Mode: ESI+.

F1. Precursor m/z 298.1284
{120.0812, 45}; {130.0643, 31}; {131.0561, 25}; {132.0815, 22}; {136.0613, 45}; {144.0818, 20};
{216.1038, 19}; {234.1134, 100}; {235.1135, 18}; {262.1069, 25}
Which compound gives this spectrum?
Losses from the precursor: 2 H2O to 262.1069, CH2O2 + H2O to 234.1134. C14H20NO6+; most likely C14H19NO6 as [M+H]+. No structure assigned. A better scan would help confirm this. Elutes at 36 s.
Chance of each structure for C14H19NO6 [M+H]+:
  O=C(O)C(Cc1ccccc1)NCC1(O)OCC(O)C1O: 0.31
  O=CC(O)C(O)C(O)CNC(Cc1ccccc1)C(=O)O (in silico): 0.03
  not listed: 0.66

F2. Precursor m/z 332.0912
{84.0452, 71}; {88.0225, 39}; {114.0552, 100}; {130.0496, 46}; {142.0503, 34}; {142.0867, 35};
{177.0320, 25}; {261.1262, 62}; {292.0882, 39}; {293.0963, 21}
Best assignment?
C12H18N3O6S+; most likely C12H17N3O6S as [M+H]+. No structure assigned. A better scan would help confirm this. Elutes at 40 s.

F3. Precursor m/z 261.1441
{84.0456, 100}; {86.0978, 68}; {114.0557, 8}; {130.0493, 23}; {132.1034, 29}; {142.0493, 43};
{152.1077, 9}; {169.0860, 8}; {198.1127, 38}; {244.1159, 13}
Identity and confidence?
Ion formula probably C11H21N2O5+. A better scan would help confirm this. Elutes at 71 s.

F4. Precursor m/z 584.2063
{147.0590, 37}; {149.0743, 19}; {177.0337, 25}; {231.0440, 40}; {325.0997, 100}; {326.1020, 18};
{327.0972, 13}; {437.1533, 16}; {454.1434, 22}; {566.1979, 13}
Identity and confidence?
Ion formula probably C21H38N5O10S2+. Elutes at 103 s.

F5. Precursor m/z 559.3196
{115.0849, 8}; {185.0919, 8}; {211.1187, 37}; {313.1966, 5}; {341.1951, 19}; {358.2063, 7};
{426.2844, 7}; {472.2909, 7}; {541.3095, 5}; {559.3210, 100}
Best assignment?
Losses from the precursor: H2O to 541.3095. C23H43N8O8+; most likely C23H42N8O8 as [M+H]+. No structure assigned. Elutes at 141 s.

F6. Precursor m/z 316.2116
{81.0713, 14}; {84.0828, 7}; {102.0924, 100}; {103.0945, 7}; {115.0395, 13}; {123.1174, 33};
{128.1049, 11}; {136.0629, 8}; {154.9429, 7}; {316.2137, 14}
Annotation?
C16H30NO5+; most likely C16H29NO5 as [M+H]+. No structure assigned. Class: Fatty Acyls. A better scan would help confirm this. Elutes at 144 s.
Chance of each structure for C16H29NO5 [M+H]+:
  COC(=O)CCC(=O)OCCN1C(C)(C)CC(O)CC1(C)C: 0.09
  CC1(C)CC(OC(=O)CCCC(=O)O)CC(C)(C)N1CCO (in silico): 0.03
  COC(=O)CCC(=O)OC1CC(C)(C)N(CCO)C(C)(C)C1 (in silico): 0.03
  not listed: 0.85

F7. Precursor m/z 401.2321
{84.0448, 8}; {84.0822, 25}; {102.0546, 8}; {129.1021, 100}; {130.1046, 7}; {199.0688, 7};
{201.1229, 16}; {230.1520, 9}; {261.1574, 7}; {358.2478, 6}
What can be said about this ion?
Small ions: 129.1021 C6H13N2O+, 102.0546 C4H8NO2+, 84.0448 C4H6NO+. No confident formula. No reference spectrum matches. Elutes at 160 s.

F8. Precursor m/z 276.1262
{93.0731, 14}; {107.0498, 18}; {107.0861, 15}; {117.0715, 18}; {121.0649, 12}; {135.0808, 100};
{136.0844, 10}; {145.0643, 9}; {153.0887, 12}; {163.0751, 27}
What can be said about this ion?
Ion formula probably C12H22NO4S+. Elutes at 167 s.

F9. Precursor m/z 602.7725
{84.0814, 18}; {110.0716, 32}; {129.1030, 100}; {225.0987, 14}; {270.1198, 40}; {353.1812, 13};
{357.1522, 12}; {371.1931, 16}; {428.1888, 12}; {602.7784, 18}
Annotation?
Small ions: 110.0716 C5H8N3+. No confident formula. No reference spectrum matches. Elutes at 173 s.

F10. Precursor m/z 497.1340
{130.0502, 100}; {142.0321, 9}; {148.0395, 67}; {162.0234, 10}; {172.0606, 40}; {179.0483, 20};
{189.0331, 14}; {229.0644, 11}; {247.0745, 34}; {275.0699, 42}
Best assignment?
C20H25N4O9S+; most likely C20H24N4O9S as [M+H]+. No structure assigned. Class: Carboxylic acids and derivatives. Elutes at 177 s.
Chance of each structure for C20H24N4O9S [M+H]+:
  CC(=O)NC(CCC(=O)NC(CSC(=O)c1ccccc1NC=O)C(=O)NCC(=O)O)C(=O)O (in silico): 0.10
  not listed: 0.90

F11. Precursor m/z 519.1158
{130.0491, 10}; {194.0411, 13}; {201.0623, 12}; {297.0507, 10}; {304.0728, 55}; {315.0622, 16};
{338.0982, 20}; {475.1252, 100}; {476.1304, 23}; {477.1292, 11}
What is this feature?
C20H24N4NaO9S+; most likely C20H24N4O9S as [M+Na]+. No structure assigned. Class: Carboxylic acids and derivatives. This ion alone may not settle the call. Elutes at 177 s.

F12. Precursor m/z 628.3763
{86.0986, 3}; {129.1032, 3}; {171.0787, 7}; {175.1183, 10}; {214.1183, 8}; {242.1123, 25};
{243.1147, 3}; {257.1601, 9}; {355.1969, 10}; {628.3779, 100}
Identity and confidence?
C27H50N9O8+; most likely C27H49N9O8 as [M+H]+. No structure assigned. Elutes at 182 s.

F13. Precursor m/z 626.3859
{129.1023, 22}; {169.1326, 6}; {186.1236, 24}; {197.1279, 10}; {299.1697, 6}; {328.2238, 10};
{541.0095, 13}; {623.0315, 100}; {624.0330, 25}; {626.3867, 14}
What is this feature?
C29H52N7O8+; most likely C29H51N7O8 as [M+H]+. No structure assigned. Some main peaks are unassigned, so the spectrum may be mixed. Elutes at 185 s.

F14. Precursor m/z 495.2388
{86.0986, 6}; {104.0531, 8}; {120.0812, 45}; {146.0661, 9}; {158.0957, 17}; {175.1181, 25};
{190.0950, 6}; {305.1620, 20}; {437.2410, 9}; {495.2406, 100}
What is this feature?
C22H35N6O5S+; most likely C22H34N6O5S as [M+H]+. No structure assigned. Elutes at 190 s.
Chance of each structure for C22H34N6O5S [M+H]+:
  CSCCC(NC(C)=O)C(=O)NC(Cc1ccccc1)C(=O)NC(CCCNC(=N)N)C(=O)O (in silico): 0.12
  not listed: 0.88

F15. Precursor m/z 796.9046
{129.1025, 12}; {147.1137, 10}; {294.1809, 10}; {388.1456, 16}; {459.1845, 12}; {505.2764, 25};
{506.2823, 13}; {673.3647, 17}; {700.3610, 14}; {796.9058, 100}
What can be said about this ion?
Small ions: 129.1025 C6H13N2O+. No confident formula. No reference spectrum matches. Elutes at 190 s.

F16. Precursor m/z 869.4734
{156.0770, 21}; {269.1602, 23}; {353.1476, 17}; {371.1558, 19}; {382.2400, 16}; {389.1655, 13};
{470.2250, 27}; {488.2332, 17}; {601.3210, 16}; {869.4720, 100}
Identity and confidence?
Small ions: 156.0770 C6H10N3O2+. No confident formula. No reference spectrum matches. Elutes at 202 s.

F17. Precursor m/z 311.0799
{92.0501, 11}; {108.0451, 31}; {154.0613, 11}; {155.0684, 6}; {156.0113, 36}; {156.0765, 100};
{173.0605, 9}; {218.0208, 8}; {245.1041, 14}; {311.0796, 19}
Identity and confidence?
Likely Sulfadimethoxine, COc1cc(NS(=O)(=O)c2ccc(N)cc2)nc(OC)n1 (C12H14N4O4S, [M+H]+). Class: Benzene and substituted derivatives. Elutes at 233 s.
Chance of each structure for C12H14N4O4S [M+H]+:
  Sulfadimethoxine, COc1cc(NS(=O)(=O)c2ccc(N)cc2)nc(OC)n1: 0.79
  sulphamoprine, COc1cc(OC)nc(NS(=O)(=O)c2ccc(N)cc2)n1: 0.09
  Sulfadoxine, COc1ncnc(NS(=O)(=O)c2ccc(N)cc2)c1OC: 0.05
  not listed: 0.07

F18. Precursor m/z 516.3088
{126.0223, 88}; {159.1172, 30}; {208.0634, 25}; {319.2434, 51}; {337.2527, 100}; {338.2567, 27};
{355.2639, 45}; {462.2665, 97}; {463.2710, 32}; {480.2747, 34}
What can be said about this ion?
Small ions: 159.1172 C12H15+. No confident formula. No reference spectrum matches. Elutes at 237 s.

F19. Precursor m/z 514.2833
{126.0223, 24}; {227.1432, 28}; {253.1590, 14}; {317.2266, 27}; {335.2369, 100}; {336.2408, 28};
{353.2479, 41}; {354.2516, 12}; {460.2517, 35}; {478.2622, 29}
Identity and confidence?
Losses from the precursor: 2 H2O to 478.2622, 3 H2O to 460.2517. Likely 7-oxo-taurodeoxycholate, CC(CCC(=O)NCCS(=O)(=O)O)C1CCC2C3C(=O)CC4CC(O)CCC4(C)C3CC(O)C12C (C26H43NO7S, [M+H]+). Class: Steroids and steroid derivatives. Elutes at 247 s.
Chance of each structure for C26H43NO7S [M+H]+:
  7-oxo-taurodeoxycholate, CC(CCC(=O)NCCS(=O)(=O)O)C1CCC2C3C(=O)CC4CC(O)CCC4(C)C3CC(O)C12C: 0.70
  not listed: 0.30

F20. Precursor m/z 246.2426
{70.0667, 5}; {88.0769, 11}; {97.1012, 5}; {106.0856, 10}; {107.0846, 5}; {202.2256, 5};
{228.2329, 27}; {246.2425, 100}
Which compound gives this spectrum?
Losses from the precursor: H2O to 228.2329. C14H32NO2+; most likely C14H31NO2 as [M+H]+. No structure assigned. Elutes at 273 s.
Chance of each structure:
  2-[decyl(2-hydroxyethyl)amino]ethanol, CCCCCCCCCCN(CCO)CCO as [M+H]+: 0.15
  Myristic acid, CCCCCCCCCCCCCC(=O)O as [M+NH4]+: 0.03
  not listed: 0.82

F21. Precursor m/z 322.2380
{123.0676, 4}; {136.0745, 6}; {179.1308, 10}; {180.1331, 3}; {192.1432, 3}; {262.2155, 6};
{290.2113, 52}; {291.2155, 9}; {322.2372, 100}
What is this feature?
Losses from the precursor: CH4O to 290.2113. Tentatively methyl 12-(5-hydroxy-6-methyl-2-pyridinyl)dodecanoate, COC(=O)CCCCCCCCCCCc1ccc(O)c(C)n1 or a related isomer (C19H31NO3, [M+H]+). Elutes at 288 s.
Chance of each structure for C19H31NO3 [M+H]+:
  methyl 12-(5-hydroxy-6-methyl-2-pyridinyl)dodecanoate, COC(=O)CCCCCCCCCCCc1ccc(O)c(C)n1: 0.27
  not listed: 0.73

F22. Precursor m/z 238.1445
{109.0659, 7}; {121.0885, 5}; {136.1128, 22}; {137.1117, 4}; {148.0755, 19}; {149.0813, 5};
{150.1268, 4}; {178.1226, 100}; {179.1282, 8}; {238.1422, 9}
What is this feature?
Losses from the precursor: C2H4O2 to 178.1226. C13H20NO3+; most likely C13H19NO3 as [M+H]+. No structure assigned. Elutes at 294 s.

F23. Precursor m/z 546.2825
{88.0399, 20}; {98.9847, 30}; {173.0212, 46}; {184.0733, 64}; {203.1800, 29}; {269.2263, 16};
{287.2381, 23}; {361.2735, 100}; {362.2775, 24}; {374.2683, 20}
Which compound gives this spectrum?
A weak lead: LPS 20:4, C26H44NO9P, [M+H]+. Elutes at 373 s.

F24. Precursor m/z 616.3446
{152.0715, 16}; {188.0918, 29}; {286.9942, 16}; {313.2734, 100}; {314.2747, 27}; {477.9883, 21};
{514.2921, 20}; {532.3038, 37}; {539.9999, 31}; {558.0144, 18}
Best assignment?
C27H55NO12P+; most likely C27H54NO12P as [M+H]+. No structure assigned. Class: Glycerophospholipids. Elutes at 379 s.
Chance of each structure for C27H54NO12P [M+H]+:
  CCCCCCCCCCCCCCCC(=O)OCC(O)COP(=O)(O)OCCNCC1(O)OCC(O)C(O)C1O: 0.41
  CCCCCCCCCCCCCCCC(=O)OC(CO)COP(=O)(O)OCCNCC1(O)OCC(O)C(O)C1O: 0.13
  not listed: 0.46

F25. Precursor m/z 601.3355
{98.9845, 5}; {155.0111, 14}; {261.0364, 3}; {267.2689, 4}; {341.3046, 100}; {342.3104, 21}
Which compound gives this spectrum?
Probably LPI 18:0, C27H53O12P, as [M+H]+. Elutes at 419 s.

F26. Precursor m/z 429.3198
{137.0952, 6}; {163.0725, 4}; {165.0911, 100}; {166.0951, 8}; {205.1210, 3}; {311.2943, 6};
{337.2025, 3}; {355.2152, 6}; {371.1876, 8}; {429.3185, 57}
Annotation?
Formula candidates: C24H45O6+ (score 0.17, explains 42%). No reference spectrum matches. Elutes at 443 s.

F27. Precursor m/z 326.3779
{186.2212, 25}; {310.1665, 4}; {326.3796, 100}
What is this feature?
Tentatively Didecyl-dimethylammonium, CCCCCCCCCC[N+](C)(C)CCCCCCCCCC or a related isomer (C22H48N, [M]+). Class: Organonitrogen compounds. A better scan would help confirm this. Elutes at 452 s.
Chance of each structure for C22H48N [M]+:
  Didecyl-dimethylammonium, CCCCCCCCCC[N+](C)(C)CCCCCCCCCC: 0.60
  not listed: 0.40

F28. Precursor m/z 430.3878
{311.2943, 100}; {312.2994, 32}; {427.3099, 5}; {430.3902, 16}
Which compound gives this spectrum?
Ion formula probably C25H52NO4+. A better scan would help confirm this. Elutes at 457 s.

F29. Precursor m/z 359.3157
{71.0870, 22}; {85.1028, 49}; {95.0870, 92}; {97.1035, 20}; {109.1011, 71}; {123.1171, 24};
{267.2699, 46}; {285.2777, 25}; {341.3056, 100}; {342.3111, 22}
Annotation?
Losses from the precursor: H2O to 341.3056. Ion formula C21H43O4+; adduct and structure open. A better scan would help confirm this. Elutes at 518 s.

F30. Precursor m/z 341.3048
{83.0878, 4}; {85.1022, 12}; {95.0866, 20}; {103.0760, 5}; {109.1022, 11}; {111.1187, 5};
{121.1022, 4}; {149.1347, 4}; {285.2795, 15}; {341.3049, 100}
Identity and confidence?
Probably MG 18:0, C21H42O4, as [M+H-H2O]+. A better scan would help confirm this. Elutes at 518 s.

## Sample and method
Organism: Mus musculus
MS platform: impact
Study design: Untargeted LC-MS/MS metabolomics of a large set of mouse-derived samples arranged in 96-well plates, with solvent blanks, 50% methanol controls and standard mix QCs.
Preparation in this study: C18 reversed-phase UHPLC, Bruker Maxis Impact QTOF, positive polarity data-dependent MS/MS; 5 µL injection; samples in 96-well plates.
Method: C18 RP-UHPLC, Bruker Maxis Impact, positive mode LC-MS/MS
Keywords: GNPS, Metabolomics, mus musculus
